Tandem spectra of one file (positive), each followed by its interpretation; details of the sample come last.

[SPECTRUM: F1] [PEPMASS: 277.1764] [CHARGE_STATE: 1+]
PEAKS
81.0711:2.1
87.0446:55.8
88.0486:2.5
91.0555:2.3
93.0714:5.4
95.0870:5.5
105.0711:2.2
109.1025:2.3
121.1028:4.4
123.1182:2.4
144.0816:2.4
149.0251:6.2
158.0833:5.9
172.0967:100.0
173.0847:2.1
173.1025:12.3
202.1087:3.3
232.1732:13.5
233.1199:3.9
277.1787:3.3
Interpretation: Best ion formula, uncertain: C12H25N2O5+. This scan alone may not settle the call. It comes off at 185 s.
Peak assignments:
- 87.0446 = C4H7O2+ loss of C8H18N2O3
- 172.0967 = C8H14NO3+ loss of C4H11NO2
- 277.1787 = precursor

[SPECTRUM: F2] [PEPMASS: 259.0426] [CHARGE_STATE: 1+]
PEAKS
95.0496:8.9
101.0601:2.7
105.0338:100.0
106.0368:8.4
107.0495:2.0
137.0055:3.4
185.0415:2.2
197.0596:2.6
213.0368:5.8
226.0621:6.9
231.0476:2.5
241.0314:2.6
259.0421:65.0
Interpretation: Best ion formula, uncertain: C14H11O3S+. It comes off at 185 s.
Peak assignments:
- 95.0496 = C6H7O+ loss of C8H4O2S
- 105.0338 = C7H5O+ loss of C7H6O2S
- 213.0368 = C13H9OS+ loss of CH2O2
- 259.0421 = precursor

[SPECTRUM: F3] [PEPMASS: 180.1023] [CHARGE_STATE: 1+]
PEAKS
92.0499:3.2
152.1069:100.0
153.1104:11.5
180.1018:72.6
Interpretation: Tentatively fusaric acid, CCCCc1ccc(C(=O)O)nc1 (C10H13NO2, [M+H]+). It comes off at 186 s.
Candidates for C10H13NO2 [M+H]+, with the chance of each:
- fusaric acid, CCCCc1ccc(C(=O)O)nc1: 0.57
- other: 0.43
Peak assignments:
- 152.1069 = C9H14NO+ loss of CO
- 180.1018 = precursor

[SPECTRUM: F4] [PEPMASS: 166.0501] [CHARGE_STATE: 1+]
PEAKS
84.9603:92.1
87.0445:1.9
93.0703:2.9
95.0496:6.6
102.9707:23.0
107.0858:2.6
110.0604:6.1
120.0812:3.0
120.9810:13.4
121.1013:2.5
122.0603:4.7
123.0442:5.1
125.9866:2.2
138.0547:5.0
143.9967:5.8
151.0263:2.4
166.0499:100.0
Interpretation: Reads as calcium adduct ion (CaC2H12N3O3+). It comes off at 187 s.

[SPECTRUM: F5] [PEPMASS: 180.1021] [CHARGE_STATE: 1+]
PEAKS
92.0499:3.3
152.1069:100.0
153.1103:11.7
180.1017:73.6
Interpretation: Tentatively fusaric acid, CCCCc1ccc(C(=O)O)nc1 (C10H13NO2, [M+H]+). It comes off at 192 s.
Candidates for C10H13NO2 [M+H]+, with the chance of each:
- fusaric acid, CCCCc1ccc(C(=O)O)nc1: 0.57
- other: 0.43
Peak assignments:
- 152.1069 = C9H14NO+ loss of CO
- 180.1017 = precursor

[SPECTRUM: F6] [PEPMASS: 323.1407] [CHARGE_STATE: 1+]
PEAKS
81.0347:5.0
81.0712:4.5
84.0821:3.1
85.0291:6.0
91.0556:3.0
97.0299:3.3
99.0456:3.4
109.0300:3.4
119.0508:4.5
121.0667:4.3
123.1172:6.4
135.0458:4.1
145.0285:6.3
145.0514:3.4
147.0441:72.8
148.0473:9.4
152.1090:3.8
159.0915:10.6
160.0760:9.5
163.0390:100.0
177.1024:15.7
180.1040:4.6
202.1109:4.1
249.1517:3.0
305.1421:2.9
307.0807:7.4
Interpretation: Best ion formula, uncertain: C19H19N2O3+. It comes off at 192 s.
Candidates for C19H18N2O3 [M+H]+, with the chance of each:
- N-(p-Coumaroyl) serotonin, O=C(C=Cc1ccc(O)cc1)NCCc1c[nH]c2ccc(O)cc12: 0.14
- O=C(C=Cc1ccc(O)c(O)c1)NCCc1c[nH]c2ccccc12: 0.06
- other: 0.80
Peak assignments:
- 85.0291 = C4H5O2+
- 145.0285 = C9H5O2+ loss of C10H14N2O
- 147.0441 = C9H7O2+ loss of C10H12N2O
- 159.0915 = C10H11N2+ loss of C9H8O3
- 160.0760 = C10H10NO+ loss of C9H9NO2
- 163.0390 = C9H7O3+ loss of C10H12N2
- 177.1024 = C10H13N2O+ loss of C9H6O2

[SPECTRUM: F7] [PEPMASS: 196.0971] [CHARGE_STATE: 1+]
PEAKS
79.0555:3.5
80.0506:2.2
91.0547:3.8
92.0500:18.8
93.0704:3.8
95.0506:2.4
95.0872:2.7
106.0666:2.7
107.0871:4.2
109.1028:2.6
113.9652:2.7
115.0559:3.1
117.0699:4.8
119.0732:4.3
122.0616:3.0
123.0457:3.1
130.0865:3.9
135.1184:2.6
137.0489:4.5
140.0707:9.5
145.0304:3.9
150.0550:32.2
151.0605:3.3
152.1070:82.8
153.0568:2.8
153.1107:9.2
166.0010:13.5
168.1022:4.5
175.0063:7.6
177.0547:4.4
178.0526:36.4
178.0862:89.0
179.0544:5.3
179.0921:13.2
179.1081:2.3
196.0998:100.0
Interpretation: Losses from the precursor: H2O to 178.0862, CO2 to 152.1070, C2H6O to 150.0550. By mass alone: 140.0707 C7H10NO2+, 117.0699 C9H9+, 92.0500 C6H6N+. It comes off at 195 s.

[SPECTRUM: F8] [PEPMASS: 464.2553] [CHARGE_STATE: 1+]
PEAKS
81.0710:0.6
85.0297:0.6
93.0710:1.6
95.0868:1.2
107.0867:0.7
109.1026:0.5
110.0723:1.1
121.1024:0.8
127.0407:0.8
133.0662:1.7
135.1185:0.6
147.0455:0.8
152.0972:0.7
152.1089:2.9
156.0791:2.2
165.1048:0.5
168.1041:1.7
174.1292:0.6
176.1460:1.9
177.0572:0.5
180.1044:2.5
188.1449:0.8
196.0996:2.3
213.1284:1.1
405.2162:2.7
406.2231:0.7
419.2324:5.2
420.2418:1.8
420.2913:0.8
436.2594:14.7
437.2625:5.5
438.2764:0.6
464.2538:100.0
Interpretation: Ion C27H34N3O4+, likely [M+H]+ of C27H33N3O4; structure open. It comes off at 197 s.
Candidates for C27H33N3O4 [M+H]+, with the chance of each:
- Paraherquamide b, CN1C(=O)C23CCCN2CC12CC1(C(=O)Nc4c1ccc1c4OC=CC(C)(C)O1)C(C)(C)C2C3: 0.12
- Marcfortine B, CC1(C)C=COc2c(ccc3c2NC(=O)C32CC34CN5CCCCC5(CC3C2(C)C)C(=O)N4)O1: 0.09
- C=C1COc2ccc3c(c2OC1)NC(=O)C31CC23CN4CCCCC4(CC2C1(C)C)C(=O)N3C: 0.04
- other: 0.75
Peak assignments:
- 81.0710 = C6H9+
- 93.0710 = C7H9+
- 107.0867 = C8H11+
- 110.0723 = C5H8N3+
- 121.1024 = C9H13+
- 196.0996 = C13H12N2+•
- 213.1284 = C15H17O+
- 419.2324 = C26H31N2O3+ loss of CH3NO
- 420.2418 = C26H32N2O3+•
- 436.2594 = C26H34N3O3+ loss of CO
- 464.2538 = precursor

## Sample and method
Species: Zea mays
Mass spectrometer: Q-Exactive
This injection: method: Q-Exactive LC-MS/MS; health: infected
Dataset: 3D-Maize I
